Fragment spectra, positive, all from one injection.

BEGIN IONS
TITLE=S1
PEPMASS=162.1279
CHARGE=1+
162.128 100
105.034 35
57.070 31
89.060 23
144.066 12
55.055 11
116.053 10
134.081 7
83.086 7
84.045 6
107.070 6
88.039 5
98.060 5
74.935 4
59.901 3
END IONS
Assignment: Tentative composition C11H16N+. Another ion of the same compound would help confirm this. It comes off at 5.3 min.

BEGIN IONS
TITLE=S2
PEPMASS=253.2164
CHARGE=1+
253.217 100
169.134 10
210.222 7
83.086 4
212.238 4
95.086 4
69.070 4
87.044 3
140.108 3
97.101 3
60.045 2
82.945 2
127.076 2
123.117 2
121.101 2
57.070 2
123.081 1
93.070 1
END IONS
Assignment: Tentative composition C16H29O2+. It comes off at 5.3 min.
Candidates for C16H28O2 [M+H]+, with the chance of each: Cioteronel, CCC(CCCCC1CCC2CC(=O)CC12)OC 46%; Hydnocarpic acid, O=C(O)CCCCCCCCCCC1C=CCC1 5%; not listed 49%
Fragment ions: m/z 57.070 C4H9+; m/z 69.070 C5H9+; m/z 83.086 C6H11+; m/z 87.044 C4H7O2+; m/z 93.070 C7H9+; m/z 95.086 C7H11+; m/z 97.101 C7H13+; m/z 121.101 C9H13+; m/z 123.081 C8H11O+; m/z 123.117 C9H15+; m/z 127.076 C7H11O2+; m/z 253.217 C16H29O2+ (precursor)

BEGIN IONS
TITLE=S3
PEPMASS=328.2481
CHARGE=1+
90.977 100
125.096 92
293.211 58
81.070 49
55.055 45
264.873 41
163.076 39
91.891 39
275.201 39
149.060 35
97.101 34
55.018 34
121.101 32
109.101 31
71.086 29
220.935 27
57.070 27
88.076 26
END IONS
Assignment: Ion formula C18H34NO4+; adduct and structure open. A better scan would help confirm this. It comes off at 5.4 min.
Fragment ions: m/z 55.018 C3H3O+; m/z 55.055 C4H7+; m/z 57.070 C4H9+; m/z 71.086 C5H11+; m/z 81.070 C6H9+; m/z 97.101 C7H13+; m/z 109.101 C8H13+; m/z 121.101 C9H13+; m/z 125.096 C8H13O+; m/z 149.060 C9H9O2+; m/z 163.076 C10H11O2+; m/z 275.201 C18H27O2+ loss of 2 H2O + NH3; m/z 293.211 C18H29O3+ loss of H2O + NH3

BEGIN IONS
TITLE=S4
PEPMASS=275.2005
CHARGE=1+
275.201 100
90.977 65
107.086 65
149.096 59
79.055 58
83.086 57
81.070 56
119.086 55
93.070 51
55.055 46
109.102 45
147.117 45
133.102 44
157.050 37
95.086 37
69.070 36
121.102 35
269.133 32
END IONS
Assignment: Ion formula C18H27O2+; adduct and structure open. It comes off at 5.4 min.
Fragment ions: m/z 55.055 C4H7+; m/z 69.070 C5H9+; m/z 79.055 C6H7+; m/z 81.070 C6H9+; m/z 83.086 C6H11+; m/z 93.070 C7H9+; m/z 95.086 C7H11+; m/z 107.086 C8H11+; m/z 109.102 C8H13+; m/z 119.086 C9H11+; m/z 121.102 C9H13+; m/z 133.102 C10H13+; m/z 147.117 C11H15+; m/z 149.096 C10H13O+; m/z 275.201 C18H27O2+ (precursor)

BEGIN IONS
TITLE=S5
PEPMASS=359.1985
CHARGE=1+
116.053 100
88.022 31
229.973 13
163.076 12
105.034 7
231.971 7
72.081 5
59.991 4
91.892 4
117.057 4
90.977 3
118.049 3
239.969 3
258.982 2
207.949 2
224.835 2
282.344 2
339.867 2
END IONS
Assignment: Tentative composition C20H32KO3+. Another ion of the same compound would help confirm this. Much of the strong signal is not assigned to this ion. It comes off at 5.4 min.

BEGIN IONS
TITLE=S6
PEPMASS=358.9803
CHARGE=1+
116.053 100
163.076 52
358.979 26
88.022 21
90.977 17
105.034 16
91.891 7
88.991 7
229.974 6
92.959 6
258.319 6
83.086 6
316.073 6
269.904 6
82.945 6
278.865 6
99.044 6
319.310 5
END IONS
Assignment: Low-mass fragments fit 99.044 C5H7O2+, 83.086 C6H11+. No formula scored well. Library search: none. It comes off at 5.4 min.

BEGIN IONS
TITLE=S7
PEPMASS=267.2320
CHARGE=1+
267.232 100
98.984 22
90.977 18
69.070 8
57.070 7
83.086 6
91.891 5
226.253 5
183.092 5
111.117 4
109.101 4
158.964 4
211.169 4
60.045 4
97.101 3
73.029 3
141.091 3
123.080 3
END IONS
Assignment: Ion formula C17H31O2+; adduct and structure open. A better scan would help confirm this. It comes off at 5.5 min.

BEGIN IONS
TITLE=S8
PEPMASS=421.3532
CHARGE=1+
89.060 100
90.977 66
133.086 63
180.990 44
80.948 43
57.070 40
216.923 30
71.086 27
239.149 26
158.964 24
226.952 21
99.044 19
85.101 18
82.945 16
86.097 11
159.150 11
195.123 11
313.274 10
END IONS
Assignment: Low-mass fragments fit 159.150 C8H19N2O+, 133.086 C6H13O3+, 99.044 C5H7O2+, 89.060 C4H9O2+, 86.097 C5H12N+, 85.101 C6H13+, 71.086 C5H11+, 57.070 C4H9+. Often a marker: 133.086 (polyethylene glycol unit), 89.060 (polyethylene glycol unit); isomers are possible. No formula scored well. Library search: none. It comes off at 6.3 min.

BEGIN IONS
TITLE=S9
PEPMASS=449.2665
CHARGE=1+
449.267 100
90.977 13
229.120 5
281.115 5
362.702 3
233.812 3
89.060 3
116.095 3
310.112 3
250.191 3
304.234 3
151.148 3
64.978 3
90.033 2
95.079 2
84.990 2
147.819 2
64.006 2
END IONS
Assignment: Low-mass fragments fit 151.148 C11H19+, 89.060 C4H9O2+. Often a marker: 89.060 (polyethylene glycol unit); isomers are possible. No formula scored well. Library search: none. It comes off at 6.3 min.

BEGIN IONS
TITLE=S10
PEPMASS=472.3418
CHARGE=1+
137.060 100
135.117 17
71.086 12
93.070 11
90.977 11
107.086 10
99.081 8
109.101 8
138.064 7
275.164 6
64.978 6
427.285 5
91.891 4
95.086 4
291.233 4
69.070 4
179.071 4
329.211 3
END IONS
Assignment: C29H46NO4+; most likely C29H42O4 as [M+NH4]+. No structure assigned. Class: Prenol lipids. It comes off at 6.4 min.
Fragment ions: m/z 71.086 C5H11+; m/z 93.070 C7H9+; m/z 99.081 C6H11O+; m/z 107.086 C8H11+; m/z 109.101 C8H13+; m/z 135.117 C10H15+; m/z 137.060 C8H9O2+; m/z 275.164 C17H23O3+; m/z 427.285 C27H39O4+ loss of C2H7N

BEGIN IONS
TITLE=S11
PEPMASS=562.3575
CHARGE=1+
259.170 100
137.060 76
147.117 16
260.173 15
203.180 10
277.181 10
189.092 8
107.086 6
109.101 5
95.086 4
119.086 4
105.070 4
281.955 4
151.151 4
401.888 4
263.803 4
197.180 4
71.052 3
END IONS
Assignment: Low-mass fragments fit 147.117 C11H15+, 137.060 C8H9O2+, 107.086 C8H11+. Tentative formulas, best first: C28H52NO10+ 0.12. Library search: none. It comes off at 6.7 min.

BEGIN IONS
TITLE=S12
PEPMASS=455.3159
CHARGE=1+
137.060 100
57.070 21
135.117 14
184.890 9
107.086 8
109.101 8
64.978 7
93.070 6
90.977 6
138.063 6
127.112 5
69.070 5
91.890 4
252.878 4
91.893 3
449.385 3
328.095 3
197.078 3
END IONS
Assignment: Tentative composition C29H43O4+. It comes off at 6.8 min.
Fragment ions: m/z 57.070 C4H9+; m/z 69.070 C5H9+; m/z 93.070 C7H9+; m/z 107.086 C8H11+; m/z 109.101 C8H13+; m/z 127.112 C8H15O+; m/z 135.117 C10H15+; m/z 137.060 C8H9O2+

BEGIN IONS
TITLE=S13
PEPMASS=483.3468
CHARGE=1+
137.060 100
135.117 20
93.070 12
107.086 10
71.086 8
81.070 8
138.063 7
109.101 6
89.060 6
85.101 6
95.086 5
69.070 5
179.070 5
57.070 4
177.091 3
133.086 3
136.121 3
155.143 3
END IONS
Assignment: Tentative formulas, best first: C31H47O4+ 0.85. Under C31H47O4+: peaks explained: 179.070 C10H11O3+, 137.060 C8H9O2+, 135.117 C10H15+, 109.101 C8H13+, 107.086 C8H11+, 95.086 C7H11+, 93.070 C7H9+, 85.101 C6H13+, 81.070 C6H9+, 71.086 C5H11+, 69.070 C5H9+, 57.070 C4H9+. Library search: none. It comes off at 7.2 min.

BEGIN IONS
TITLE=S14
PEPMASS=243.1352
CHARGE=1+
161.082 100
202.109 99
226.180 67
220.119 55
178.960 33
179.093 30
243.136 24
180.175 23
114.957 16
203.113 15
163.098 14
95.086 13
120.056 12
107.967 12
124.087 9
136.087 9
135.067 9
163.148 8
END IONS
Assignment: Ion formula C12H15N6+; adduct and structure open. Another ion of the same compound would help confirm this. It comes off at 8.2 min.

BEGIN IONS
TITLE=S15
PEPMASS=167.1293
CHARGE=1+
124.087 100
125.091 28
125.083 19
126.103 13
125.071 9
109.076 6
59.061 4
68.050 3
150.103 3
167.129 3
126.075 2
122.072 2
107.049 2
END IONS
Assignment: Ion formula C8H15N4+; adduct and structure open. A better scan would help confirm this. It comes off at 8.2 min.
Fragment ions: m/z 59.061 C2H7N2+; m/z 109.076 C6H9N2+ loss of C2H6N2; m/z 124.087 C6H10N3+ loss of C2H5N; m/z 125.083 C5H9N4+ loss of C3H6; m/z 126.103 C6H12N3+ loss of C2H3N; m/z 167.129 C8H15N4+ (precursor)

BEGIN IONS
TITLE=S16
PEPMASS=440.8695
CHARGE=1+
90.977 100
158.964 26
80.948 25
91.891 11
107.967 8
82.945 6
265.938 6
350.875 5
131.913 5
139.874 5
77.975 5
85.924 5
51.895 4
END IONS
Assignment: Reads as inorganic or metal-containing ion. It comes off at 8.3 min.

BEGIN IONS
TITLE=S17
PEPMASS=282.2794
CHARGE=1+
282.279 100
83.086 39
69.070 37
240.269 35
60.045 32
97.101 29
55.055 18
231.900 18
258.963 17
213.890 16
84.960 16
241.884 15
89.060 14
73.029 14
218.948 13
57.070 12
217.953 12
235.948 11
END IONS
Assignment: Ion formula C18H36NO+; adduct and structure open. It comes off at 8.4 min.

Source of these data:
Organism: Homo sapiens
MS platform: Q Exactive
Study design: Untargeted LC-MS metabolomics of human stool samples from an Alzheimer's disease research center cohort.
Material: stool
Dataset: U19 Stanford ADRC Samples
Tags: metabolomics, stool samples
MassIVE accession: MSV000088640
